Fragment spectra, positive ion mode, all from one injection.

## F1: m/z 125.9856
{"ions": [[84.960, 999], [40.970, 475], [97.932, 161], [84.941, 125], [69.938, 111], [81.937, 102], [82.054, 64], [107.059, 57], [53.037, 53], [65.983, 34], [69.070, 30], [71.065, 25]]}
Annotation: Reads as inorganic or metal-containing ion. It comes off at 4.1 min.

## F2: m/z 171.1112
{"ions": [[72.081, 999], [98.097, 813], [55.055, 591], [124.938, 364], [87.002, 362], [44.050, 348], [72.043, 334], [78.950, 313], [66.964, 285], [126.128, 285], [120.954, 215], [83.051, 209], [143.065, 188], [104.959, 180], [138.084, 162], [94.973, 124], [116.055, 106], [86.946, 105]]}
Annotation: By mass alone: 72.081 C4H10N+, 44.050 C2H6N+. No formula scored well. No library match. It comes off at 4.1 min.

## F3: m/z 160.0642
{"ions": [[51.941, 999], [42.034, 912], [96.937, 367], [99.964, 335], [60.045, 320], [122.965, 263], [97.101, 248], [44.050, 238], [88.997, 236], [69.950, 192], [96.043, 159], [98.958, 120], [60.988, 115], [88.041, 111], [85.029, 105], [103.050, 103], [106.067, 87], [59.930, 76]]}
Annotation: By mass alone: 97.101 C7H13+, 44.050 C2H6N+, 42.034 C2H4N+. No formula scored well. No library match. It comes off at 4.1 min.

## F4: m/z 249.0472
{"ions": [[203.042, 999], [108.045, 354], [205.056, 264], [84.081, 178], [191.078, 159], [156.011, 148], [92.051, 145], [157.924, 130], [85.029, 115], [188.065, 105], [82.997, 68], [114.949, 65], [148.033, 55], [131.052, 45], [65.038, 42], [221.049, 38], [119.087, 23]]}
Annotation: Precursor loses CH2O2 to 203.042. By mass alone: 108.045 C6H6NO+, 85.029 C4H5O2+. No formula scored well. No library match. It comes off at 4.1 min.

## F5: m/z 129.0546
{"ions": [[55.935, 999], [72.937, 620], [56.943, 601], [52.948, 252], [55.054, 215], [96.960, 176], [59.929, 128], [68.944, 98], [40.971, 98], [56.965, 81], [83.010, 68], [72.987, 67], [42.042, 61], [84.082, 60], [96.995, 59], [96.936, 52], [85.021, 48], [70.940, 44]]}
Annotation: Precursor loses C2H2O3 to 55.054. By mass alone: 55.054 C4H7+. No formula scored well. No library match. It comes off at 4.2 min.

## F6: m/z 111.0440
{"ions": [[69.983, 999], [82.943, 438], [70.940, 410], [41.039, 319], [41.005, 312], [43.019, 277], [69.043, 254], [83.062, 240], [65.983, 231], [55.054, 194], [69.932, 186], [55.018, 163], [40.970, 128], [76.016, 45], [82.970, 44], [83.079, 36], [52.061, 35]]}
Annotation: Best ion formula, uncertain: C6H7O2+. Some main peaks are unassigned, so the spectrum may be mixed. It comes off at 4.2 min.

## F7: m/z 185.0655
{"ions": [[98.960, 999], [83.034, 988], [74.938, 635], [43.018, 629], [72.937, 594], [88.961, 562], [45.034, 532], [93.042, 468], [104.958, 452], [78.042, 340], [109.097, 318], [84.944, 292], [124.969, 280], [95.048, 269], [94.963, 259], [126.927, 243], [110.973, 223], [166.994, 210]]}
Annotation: By mass alone: 45.034 C2H5O+. No formula scored well. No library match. It comes off at 4.2 min.

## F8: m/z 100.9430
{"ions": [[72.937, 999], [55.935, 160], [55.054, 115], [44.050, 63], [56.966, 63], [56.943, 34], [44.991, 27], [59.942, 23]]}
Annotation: No formula scored well. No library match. It comes off at 4.2 min.

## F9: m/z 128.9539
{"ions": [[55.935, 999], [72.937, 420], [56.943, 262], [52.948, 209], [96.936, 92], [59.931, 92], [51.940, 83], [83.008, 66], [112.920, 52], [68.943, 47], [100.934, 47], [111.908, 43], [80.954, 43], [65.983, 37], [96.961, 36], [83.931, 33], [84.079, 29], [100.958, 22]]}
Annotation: Reads as inorganic or metal-containing ion. It comes off at 4.2 min.

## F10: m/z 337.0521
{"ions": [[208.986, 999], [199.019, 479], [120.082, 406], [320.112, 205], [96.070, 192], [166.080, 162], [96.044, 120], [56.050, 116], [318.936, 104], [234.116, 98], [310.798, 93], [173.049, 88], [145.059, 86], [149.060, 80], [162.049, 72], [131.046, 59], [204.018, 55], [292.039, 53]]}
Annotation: By mass alone: 120.082 C8H10N+, 56.050 C3H6N+. No formula scored well. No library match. It comes off at 4.3 min.

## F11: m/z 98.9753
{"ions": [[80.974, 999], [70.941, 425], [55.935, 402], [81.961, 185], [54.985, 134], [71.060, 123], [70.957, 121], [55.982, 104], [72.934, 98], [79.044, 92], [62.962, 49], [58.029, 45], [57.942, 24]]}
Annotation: Reads as inorganic or metal-containing ion. It comes off at 4.3 min.

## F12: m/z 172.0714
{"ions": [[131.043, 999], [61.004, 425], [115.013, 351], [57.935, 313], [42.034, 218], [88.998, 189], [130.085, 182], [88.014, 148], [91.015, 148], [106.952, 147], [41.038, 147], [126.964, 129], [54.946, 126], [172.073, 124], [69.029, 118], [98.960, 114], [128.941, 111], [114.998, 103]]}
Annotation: Best ion formula, uncertain: C6H10N3O3+. Some main peaks are unassigned, so the spectrum may be mixed. It comes off at 4.3 min.

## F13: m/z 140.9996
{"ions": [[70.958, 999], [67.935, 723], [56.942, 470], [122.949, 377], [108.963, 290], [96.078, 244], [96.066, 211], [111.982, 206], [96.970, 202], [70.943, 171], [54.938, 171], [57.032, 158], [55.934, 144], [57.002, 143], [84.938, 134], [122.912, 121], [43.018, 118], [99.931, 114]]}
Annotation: By mass alone: 43.018 C2H3O+. No formula scored well. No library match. It comes off at 4.4 min.

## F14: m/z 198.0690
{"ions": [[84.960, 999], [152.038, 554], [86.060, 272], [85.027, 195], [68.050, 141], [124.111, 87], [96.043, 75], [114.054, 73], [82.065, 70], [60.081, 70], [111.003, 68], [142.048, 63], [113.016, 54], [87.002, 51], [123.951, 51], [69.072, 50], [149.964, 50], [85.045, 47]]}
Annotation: By mass alone: 86.060 C4H8NO+, 82.065 C5H8N+, 68.050 C4H6N+, 60.081 C3H10N+. No formula scored well. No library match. It comes off at 4.4 min.

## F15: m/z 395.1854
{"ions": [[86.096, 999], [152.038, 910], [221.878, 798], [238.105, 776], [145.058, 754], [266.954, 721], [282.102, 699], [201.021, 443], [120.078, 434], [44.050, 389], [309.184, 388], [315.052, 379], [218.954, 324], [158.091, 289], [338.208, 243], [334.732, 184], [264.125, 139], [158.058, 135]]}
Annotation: Precursor loses C3H2O3 to 309.184. By mass alone: 86.096 C5H12N+, 44.050 C2H6N+. No formula scored well. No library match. It comes off at 4.4 min.

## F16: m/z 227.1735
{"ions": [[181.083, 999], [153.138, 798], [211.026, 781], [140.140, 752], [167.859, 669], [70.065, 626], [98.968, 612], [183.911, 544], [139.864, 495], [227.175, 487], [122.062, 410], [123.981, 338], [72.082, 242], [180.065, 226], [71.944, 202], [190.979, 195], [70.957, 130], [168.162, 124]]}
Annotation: By mass alone: 153.138 C9H17N2+, 70.065 C4H8N+. No formula scored well. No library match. It comes off at 4.4 min.

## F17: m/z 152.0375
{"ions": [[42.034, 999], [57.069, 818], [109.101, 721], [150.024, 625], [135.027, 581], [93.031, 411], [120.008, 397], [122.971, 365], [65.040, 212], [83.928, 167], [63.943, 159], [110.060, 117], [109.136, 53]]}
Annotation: By mass alone: 57.069 C4H9+, 42.034 C2H4N+. No formula scored well. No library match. It comes off at 4.4 min.

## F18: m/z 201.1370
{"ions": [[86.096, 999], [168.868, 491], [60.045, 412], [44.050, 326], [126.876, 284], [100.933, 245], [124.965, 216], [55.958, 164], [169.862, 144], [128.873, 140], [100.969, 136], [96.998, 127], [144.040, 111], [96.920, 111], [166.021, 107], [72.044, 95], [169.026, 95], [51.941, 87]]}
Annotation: By mass alone: 86.096 C5H12N+, 60.045 C2H6NO+, 44.050 C2H6N+. No formula scored well. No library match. It comes off at 4.4 min.

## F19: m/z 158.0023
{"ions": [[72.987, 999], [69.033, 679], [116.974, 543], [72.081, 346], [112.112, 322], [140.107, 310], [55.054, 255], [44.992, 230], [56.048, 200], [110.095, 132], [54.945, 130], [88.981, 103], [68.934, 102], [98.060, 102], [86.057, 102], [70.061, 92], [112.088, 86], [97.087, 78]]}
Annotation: No formula scored well. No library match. It comes off at 4.4 min.

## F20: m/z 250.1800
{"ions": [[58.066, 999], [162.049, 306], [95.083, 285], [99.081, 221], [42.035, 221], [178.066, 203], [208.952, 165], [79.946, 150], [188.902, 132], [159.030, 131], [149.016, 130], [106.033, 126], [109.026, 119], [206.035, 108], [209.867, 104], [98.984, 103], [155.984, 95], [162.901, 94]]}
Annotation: Likely formula C15H23NO2 ([M+H]+, ion C15H24NO2+). Some main peaks are unassigned, so the spectrum may be mixed. It comes off at 4.5 min.

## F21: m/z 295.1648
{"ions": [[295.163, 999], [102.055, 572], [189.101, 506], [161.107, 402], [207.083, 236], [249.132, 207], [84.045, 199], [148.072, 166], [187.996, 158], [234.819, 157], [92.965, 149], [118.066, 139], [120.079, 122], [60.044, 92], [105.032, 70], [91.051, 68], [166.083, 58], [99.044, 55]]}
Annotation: Best ion formula, uncertain: C15H23N2O4+. It comes off at 4.5 min.
Peaks:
- 60.044 C2H6NO+
- 84.045 C4H6NO+
- 91.051 C2H7N2O2+
- 99.044 C5H7O2+ (C10H16N2O2 lost)
- 102.055 C4H8NO2+ (C11H15NO2 lost)
- 105.032 C7H5O+ (C8H18N2O3 lost)
- 161.107 C10H13N2+ (C5H10O4 lost)
- 189.101 C11H13N2O+ (C4H10O3 lost)
- 295.163 C15H23N2O4+ precursor

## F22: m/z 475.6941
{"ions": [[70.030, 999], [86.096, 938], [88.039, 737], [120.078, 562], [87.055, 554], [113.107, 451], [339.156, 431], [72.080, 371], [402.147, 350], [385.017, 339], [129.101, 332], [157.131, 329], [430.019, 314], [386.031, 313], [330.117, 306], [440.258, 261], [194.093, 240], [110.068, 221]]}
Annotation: By mass alone: 113.107 C6H13N2+, 88.039 C3H6NO2+, 87.055 C3H7N2O+, 86.096 C5H12N+, 72.080 C4H10N+, 70.030 C3H4NO+. No formula scored well. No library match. It comes off at 4.5 min.

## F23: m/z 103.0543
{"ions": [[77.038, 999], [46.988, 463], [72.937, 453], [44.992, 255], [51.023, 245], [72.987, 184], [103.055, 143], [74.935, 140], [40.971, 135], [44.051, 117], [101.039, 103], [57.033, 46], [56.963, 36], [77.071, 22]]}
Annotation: Best ion formula, uncertain: C8H7+. Another ion of the same compound would help confirm this. Some main peaks are unassigned, so the spectrum may be mixed. It comes off at 4.6 min.

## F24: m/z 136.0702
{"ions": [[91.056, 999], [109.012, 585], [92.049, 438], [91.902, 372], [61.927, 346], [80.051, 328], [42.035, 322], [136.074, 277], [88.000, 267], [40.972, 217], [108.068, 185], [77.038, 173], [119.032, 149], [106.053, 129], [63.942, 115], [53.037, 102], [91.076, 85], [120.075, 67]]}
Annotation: No formula scored well. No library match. It comes off at 4.6 min.

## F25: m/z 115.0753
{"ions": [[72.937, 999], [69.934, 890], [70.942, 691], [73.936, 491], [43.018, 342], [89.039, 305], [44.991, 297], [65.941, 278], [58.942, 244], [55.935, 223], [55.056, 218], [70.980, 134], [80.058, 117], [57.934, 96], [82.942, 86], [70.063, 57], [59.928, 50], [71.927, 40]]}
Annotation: By mass alone: 43.018 C2H3O+. No formula scored well. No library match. It comes off at 4.6 min.

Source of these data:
Species: Homo sapiens
Acquired on: 6545 Q-TOF LC/MS
Study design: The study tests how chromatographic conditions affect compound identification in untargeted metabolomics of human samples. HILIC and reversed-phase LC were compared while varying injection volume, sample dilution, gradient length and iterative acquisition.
Method: reversed-phase LC
Dose: 5 uL injection
Project: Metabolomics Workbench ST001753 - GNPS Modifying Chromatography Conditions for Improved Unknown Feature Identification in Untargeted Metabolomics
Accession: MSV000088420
